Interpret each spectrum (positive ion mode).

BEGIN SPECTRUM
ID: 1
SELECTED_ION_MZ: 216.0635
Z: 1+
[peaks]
  84.9618; I=3
  97.0288; I=14 "C5H5O2+ (loss of H10NO4P)"
  98.9844; I=100 "H4O4P+ (loss of C5H11NO2)"
  112.0396; I=8 "C5H6NO2+ (loss of H9O4P)"
  122.0601; I=5
  143.0582; I=12
  146.1371; I=3
  156.0854; I=6
  168.0658; I=5
  170.0813; I=6
  173.0217; I=46 "C3H10O6P+ (loss of C2H5N)"
  198.0531; I=44 "C5H13NO5P+ (loss of H2O)"
  216.0640; I=28 "precursor"
END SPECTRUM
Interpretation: [M+H]+ of C5H14NO6P, probably glycerol-3-phosphoethanolamine, NCCOP(=O)(O)OCC(O)CO. Likely class: Glycerophospholipids. tR 65 s.
Candidates for C5H14NO6P [M+H]+, with the chance of each: 90% glycerol-3-phosphoethanolamine, NCCOP(=O)(O)OCC(O)CO; 10% none of these

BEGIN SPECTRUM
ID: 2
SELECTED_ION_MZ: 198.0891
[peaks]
  71.0733; I=6
  86.0966; I=72 "C5H12N+ (loss of CH5O4P)"
  112.9999; I=15 "CH6O4P+ (loss of C5H11N)"
  139.0157; I=100 "C3H8O4P+ (loss of C3H9N)"
  181.0974; I=2
  184.0738; I=7 "C5H15NO4P+ (loss of CH2)"
  198.0893; I=69 "precursor"
END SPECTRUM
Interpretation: The ion is C6H17NO4P+. tR 70 s.
Candidates for C6H16NO4P [M+H]+, with the chance of each: 30% 2-[hydroxy(methoxy)phosphoryl]oxyethyl-trimethylazanium, COP(=O)([O-])OCC[N+](C)(C)C; 70% none of these

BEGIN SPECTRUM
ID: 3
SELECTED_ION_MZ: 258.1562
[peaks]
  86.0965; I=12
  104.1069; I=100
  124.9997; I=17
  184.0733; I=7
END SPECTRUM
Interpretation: Low-mass fragments fit 104.1069 C5H14NO+, 86.0965 C5H12N+. Often a marker: 104.1069 (choline); isomers are possible. Formula: undetermined. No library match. tR 65 s.

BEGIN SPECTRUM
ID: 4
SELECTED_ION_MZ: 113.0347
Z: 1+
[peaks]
  70.0291; I=35 "C3H4NO+ (loss of HNCO)"
  95.0241; I=3 "C4H3N2O+ (loss of H2O)"
  96.0081; I=28 "C4H2NO2+ (loss of NH3)"
  113.0347; I=100 "precursor"
END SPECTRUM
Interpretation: [M+H]+ of C4H4N2O2, probably Uracil, O=c1cc[nH]c(=O)[nH]1. Likely class: Diazines. tR 76 s.
Candidates for C4H4N2O2 [M+H]+, with the chance of each: 80% Uracil, O=c1cc[nH]c(=O)[nH]1; 20% none of these

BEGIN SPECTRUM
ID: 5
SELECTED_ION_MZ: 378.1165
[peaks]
  86.0602; I=9 "C4H8NO+"
  95.0493; I=13 "C6H7O+"
  104.1072; I=30 "C5H14NO+"
  105.1105; I=13
  106.0653; I=10 "C7H8N+"
  122.0602; I=80 "C7H8NO+"
  134.0603; I=7 "C8H8NO+"
  140.0708; I=61 "C7H10NO2+"
  152.0710; I=21 "C8H10NO2+"
  170.0815; I=17 "C8H12NO3+"
  188.0921; I=100 "C8H14NO4+ (loss of C3H11O7P)"
  206.1026; I=10 "C8H16NO5+ (loss of C3H9O6P)"
  220.0373; I=10
  260.1147; I=13
  276.0634; I=44 "C10H15NO6P+ (loss of CH10O5)"
  294.0738; I=88 "C10H17NO7P+ (loss of CH8O4)"
  324.0845; I=8 "C11H19NO8P+ (loss of 3 H2O)"
  342.0956; I=18 "C11H21NO9P+ (loss of 2 H2O)"
END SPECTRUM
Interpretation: Ion formula probably C11H25NO11P+. tR 66 s.
Candidates for C11H24NO11P [M+H]+, with the chance of each: 15% O=P(O)(OCCNC1C(O)OC(CO)C(O)C1O)OCC(O)CO (in silico); 85% none of these

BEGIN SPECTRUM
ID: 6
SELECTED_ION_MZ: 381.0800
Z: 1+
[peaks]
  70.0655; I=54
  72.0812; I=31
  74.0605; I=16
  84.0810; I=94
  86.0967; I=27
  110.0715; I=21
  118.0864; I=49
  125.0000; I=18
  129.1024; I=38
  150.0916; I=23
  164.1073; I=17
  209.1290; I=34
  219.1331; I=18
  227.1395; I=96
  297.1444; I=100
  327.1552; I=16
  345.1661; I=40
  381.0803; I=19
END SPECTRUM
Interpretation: Low-mass fragments fit 164.1073 C10H14NO+, 150.0916 C9H12NO+, 129.1024 C6H13N2O+, 118.0864 C5H12NO2+, 110.0715 C5H8N3+, 86.0967 C5H12N+, 84.0810 C5H10N+, 74.0605 C3H8NO+, 72.0812 C4H10N+, 70.0655 C4H8N+. Often a marker: 110.0715 (histidine immonium), 86.0967 (leucine or isoleucine immonium), 84.0810 (lysine or pipecolate immonium); isomers are possible. Formula: undetermined. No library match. tR 72 s.

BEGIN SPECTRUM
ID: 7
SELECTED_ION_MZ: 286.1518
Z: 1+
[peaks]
  70.0655; I=77 "C4H8N+"
  84.0809; I=19 "C5H10N+"
  86.0602; I=43 "C4H8NO+"
  86.0966; I=14 "C5H12N+"
  104.1072; I=26 "C5H14NO+ (loss of C6H6N4O3)"
  114.0914; I=19 "C6H12NO+ (loss of C5H8N4O3)"
  116.0707; I=42 "C5H10NO2+ (loss of C6H10N4O2)"
  126.0914; I=15 "C7H12NO+ (loss of C4H8N4O3)"
  127.0867; I=57 "C6H11N2O+ (loss of C5H9N3O3)"
  129.1024; I=13 "C6H13N2O+ (loss of C5H7N3O3)"
  143.0817; I=14 "C6H11N2O2+ (loss of C5H9N3O2)"
  154.0501; I=14 "C7H8NO3+ (loss of C4H12N4O)"
  155.0817; I=28 "C7H11N2O2+ (loss of C4H9N3O2)"
  173.0923; I=25 "C7H13N2O3+ (loss of C4H7N3O)"
  181.0974; I=60 "C9H13N2O2+ (loss of C2H7N3O2)"
  209.0924; I=41 "C10H13N2O3+ (loss of CH7N3O)"
  227.1029; I=43 "C10H15N2O4+ (loss of CH5N3)"
  286.1506; I=100 "precursor"
END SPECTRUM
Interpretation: Likely formula C11H19N5O4 ([M+H]+, ion C11H20N5O4+). Likely class: Carboxylic acids and derivatives. tR 72 s.

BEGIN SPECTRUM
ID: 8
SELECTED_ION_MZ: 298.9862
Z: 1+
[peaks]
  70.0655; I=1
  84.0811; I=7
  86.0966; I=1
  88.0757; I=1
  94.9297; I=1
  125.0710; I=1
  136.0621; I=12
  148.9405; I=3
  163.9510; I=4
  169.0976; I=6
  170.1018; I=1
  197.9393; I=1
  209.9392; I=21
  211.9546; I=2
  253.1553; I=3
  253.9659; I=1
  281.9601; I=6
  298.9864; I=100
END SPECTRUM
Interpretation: Mass differences fit NH3 to 281.9601. Low-mass fragments fit 84.0811 C5H10N+. Often a marker: 84.0811 (lysine or pipecolate immonium); isomers are possible. Formula: undetermined. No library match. tR 62 s.

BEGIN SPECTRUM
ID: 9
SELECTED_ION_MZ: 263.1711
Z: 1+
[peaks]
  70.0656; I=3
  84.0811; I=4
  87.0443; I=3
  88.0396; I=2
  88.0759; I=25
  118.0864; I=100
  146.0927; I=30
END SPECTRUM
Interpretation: Formula candidates: C10H23N4O4+ (score 0.53, explains 100%). Top candidate: [M+H]+ of C10H22N4O4. Assuming C10H23N4O4+: peaks explained: 146.0927 C5H12N3O2+, 118.0864 C5H12NO2+, 88.0759 C4H10NO+. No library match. tR 70 s.

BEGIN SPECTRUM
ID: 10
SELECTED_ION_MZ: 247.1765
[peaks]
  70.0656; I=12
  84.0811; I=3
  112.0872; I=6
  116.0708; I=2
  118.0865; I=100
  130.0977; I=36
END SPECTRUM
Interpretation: Formula candidates: C10H23N4O3+ (score 0.73, explains 100%). Top candidate: [M+H]+ of C10H22N4O3. Assuming C10H23N4O3+: fragments: 130.0977 C5H12N3O+, 118.0865 C5H12NO2+, 112.0872 C5H10N3+, 70.0656 C4H8N+. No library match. tR 69 s.

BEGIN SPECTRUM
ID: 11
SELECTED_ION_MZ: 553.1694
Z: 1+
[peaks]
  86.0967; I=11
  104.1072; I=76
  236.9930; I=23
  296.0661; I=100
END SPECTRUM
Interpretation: Low-mass fragments fit 104.1072 C5H14NO+, 86.0967 C5H12N+. Often a marker: 104.1072 (choline); isomers are possible. Formula: undetermined. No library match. tR 67 s.

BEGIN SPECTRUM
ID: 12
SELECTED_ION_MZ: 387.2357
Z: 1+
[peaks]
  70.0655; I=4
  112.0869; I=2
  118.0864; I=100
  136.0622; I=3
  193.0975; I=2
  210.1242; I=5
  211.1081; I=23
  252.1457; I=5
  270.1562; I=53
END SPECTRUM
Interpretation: Low-mass fragments fit 118.0864 C5H12NO2+. Formula: undetermined. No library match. tR 73 s.

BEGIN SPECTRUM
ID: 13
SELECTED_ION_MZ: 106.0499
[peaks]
  70.0292; I=9 "C3H4NO+ (loss of 2 H2O)"
  78.0342; I=3
  88.0395; I=100 "C3H6NO2+ (loss of H2O)"
  89.0483; I=4
  96.0446; I=5
  106.0500; I=22 "precursor"
END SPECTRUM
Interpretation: [M+H]+ of C3H7NO3, probably SERINE, NC(CO)C(=O)O. Likely class: Carboxylic acids and derivatives. tR 64 s.
Candidates for C3H7NO3 [M+H]+, with the chance of each: 75% SERINE, NC(CO)C(=O)O; 3% Isoserine, NCC(O)C(=O)O; 22% none of these

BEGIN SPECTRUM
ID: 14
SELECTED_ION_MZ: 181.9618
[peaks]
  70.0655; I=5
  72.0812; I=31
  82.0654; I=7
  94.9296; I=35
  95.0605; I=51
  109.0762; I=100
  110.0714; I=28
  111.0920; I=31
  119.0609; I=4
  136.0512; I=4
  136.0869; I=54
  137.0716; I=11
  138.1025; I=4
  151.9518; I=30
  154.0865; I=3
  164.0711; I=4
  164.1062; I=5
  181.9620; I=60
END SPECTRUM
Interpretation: Likely inorganic or metal-containing ion. This scan alone may not settle the call. tR 63 s.

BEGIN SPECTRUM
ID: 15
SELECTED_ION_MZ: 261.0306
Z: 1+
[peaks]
  70.0655; I=51 "C4H8N+ (loss of C3H6KNO4S)"
  75.0667; I=3
  84.0809; I=22 "C5H10N+ (loss of C2H4KNO4S)"
  114.0663; I=4
  116.0711; I=23 "C5H10NO2+ (loss of C2H4KNO2S)"
  128.0710; I=4 "C6H10NO2+ (loss of CH4KNO2S)"
  147.1129; I=3
  204.2248; I=3
  211.9804; I=3
  243.9949; I=4
  261.0309; I=100 "precursor"
END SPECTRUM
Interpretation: [M+K]+ of C7H14N2O4S, probably Cystathionine, NC(CCSCC(N)C(=O)O)C(=O)O. This ion alone may not settle the call. tR 62 s.

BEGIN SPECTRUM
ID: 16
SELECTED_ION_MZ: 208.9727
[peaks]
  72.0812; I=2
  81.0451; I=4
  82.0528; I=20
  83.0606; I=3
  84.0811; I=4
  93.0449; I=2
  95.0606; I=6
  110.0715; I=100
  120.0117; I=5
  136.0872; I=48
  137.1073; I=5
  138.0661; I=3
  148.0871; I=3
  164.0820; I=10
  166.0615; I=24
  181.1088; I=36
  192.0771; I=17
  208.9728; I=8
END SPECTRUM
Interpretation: Likely inorganic or metal-containing ion. This scan alone may not settle the call. tR 64 s.

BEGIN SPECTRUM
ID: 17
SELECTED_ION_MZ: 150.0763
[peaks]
  74.0241; I=11 "C2H4NO2+ (loss of C3H8O2)"
  86.0603; I=93 "C4H8NO+ (loss of CH2O2 + H2O)"
  87.0443; I=68 "C4H7O2+ (loss of CH5NO2)"
  104.0708; I=100 "C4H10NO2+ (loss of CH2O2)"
  114.0552; I=24 "C5H8NO2+ (loss of 2 H2O)"
  132.0657; I=16 "C5H10NO3+ (loss of H2O)"
  150.0764; I=33 "precursor"
END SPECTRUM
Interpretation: [M+H]+ of C5H11NO4; best candidate, uncertain: NC(CC(O)CO)C(=O)O. tR 63 s.
Candidates for C5H11NO4 [M+H]+, with the chance of each: 65% NC(CC(O)CO)C(=O)O; 6% 2-amino-4,4-dihydroxy-3-methylbutanoic acid, CC(C(O)O)C(N)C(=O)O; 29% none of these

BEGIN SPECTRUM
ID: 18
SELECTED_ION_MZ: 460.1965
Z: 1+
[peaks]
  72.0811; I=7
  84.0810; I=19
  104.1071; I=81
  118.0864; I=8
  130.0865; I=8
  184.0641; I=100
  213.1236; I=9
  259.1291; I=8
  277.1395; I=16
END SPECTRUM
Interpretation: Low-mass fragments fit 130.0865 C6H12NO2+, 118.0864 C5H12NO2+, 104.1071 C5H14NO+, 84.0810 C5H10N+, 72.0811 C4H10N+. Often a marker: 104.1071 (choline), 84.0810 (lysine or pipecolate immonium); isomers are possible. Formula: undetermined. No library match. tR 71 s.

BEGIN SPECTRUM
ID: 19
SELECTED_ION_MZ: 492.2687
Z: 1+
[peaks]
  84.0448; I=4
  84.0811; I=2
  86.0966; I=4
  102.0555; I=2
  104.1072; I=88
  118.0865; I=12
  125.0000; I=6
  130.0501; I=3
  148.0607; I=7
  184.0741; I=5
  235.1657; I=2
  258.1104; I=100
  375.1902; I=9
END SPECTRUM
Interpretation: Low-mass fragments fit 118.0865 C5H12NO2+, 104.1072 C5H14NO+. Often a marker: 104.1072 (choline); isomers are possible. Formula: undetermined. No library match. tR 69 s.

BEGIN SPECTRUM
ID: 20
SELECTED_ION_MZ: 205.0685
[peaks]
  76.0760; I=2
  84.0446; I=5
  85.0286; I=100 "C4H5O2+ (loss of C2H9NaO4)"
  86.0319; I=25
  88.0759; I=5
  126.0551; I=2
  127.0585; I=4
  138.0550; I=4
  139.0586; I=9
  144.1021; I=3
  145.0498; I=9 "C6H9O4+ (loss of H5NaO2)"
  146.0530; I=4
  205.0686; I=38 "precursor"
END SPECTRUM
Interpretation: Likely Mannitol, OCC(O)C(O)C(O)C(O)CO or a close isomer (C6H14O6, [M+Na]+). tR 77 s.
Candidates for C6H14O6 [M+Na]+, with the chance of each: 79% Mannitol, OCC(O)C(O)C(O)C(O)CO; 21% none of these

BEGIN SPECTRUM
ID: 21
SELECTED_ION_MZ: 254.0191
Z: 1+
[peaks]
  72.0811; I=4 "C4H10N+ (loss of CH4KO6P)"
  84.0810; I=30 "C5H10N+ (loss of H4KO6P)"
  85.0843; I=9
  89.0721; I=3
  109.8776; I=2
  110.0715; I=6
  130.0866; I=13
  183.1124; I=4
  192.9665; I=11 "C3H7KO5P+ (loss of C2H7NO)"
  210.9774; I=65 "C3H9KO6P+ (loss of C2H5N)"
  254.0195; I=100 "precursor"
END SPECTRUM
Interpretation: [M+K]+ of C5H14NO6P, probably glycerol-3-phosphoethanolamine, NCCOP(=O)(O)OCC(O)CO. This ion alone may not settle the call. tR 65 s.

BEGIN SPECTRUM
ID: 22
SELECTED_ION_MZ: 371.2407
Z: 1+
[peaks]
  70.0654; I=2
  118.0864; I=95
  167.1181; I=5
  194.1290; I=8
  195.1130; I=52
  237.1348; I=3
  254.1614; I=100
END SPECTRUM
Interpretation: Low-mass fragments fit 118.0864 C5H12NO2+. Formula: undetermined. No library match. tR 74 s.

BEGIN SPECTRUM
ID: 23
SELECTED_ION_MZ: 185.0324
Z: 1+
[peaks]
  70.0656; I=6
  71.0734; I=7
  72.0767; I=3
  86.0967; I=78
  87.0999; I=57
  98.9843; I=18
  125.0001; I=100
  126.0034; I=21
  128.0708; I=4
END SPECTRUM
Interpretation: Ion formula probably C5H10KN2O3+. This ion alone may not settle the call. tR 64 s.

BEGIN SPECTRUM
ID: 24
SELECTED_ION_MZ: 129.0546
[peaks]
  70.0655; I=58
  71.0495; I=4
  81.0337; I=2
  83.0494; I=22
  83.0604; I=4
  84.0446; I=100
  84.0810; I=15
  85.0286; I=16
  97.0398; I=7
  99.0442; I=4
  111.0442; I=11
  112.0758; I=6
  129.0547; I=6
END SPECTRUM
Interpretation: Mass differences fit H2O to 111.0442, CH2O2 to 83.0494. Low-mass fragments fit 111.0442 C6H7O2+, 97.0398 C4H5N2O+, 85.0286 C4H5O2+, 84.0446 C4H6NO+, 83.0494 C5H7O+. Often a marker: 84.0446 (glutamate or glutamine fragment); isomers are possible. Formula: undetermined. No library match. tR 71 s.

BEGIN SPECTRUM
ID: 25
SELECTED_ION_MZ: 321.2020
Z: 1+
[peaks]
  70.0655; I=15 "C4H8N+"
  84.0810; I=27 "C5H10N+"
  85.0286; I=62 "C4H5O2+"
  95.0605; I=4 "C5H7N2+"
  118.0863; I=2
  125.0006; I=2
  126.0916; I=3
  129.1023; I=7 "C6H13N2O+ (loss of C8H16O5)"
  130.0865; I=9 "C6H12NO2+ (loss of C8H17NO4)"
  145.0500; I=12 "C6H9O4+ (loss of C8H20N2O2)"
  147.1128; I=8 "C6H15N2O2+ (loss of C8H14O4)"
  149.1074; I=5 "C9H13N2+ (loss of C5H16O6)"
  167.1185; I=11 "C9H15N2O+ (loss of C5H14O5)"
  204.1233; I=100 "C9H18NO4+ (loss of C5H11NO2)"
  267.1340; I=6
  276.1751; I=2
  277.1655; I=4 "C13H25O6+ (loss of CH4N2)"
END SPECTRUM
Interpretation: Ion formula probably C14H29N2O6+. tR 72 s.

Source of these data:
Source: Penicillium
Acquired on: Q Exactive
Extract: methanol-water (1:1)
Method: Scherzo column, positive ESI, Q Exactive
Material: fungal Mycelia
Time: 24 h
Project: Tomato Endophyte Positive Mode
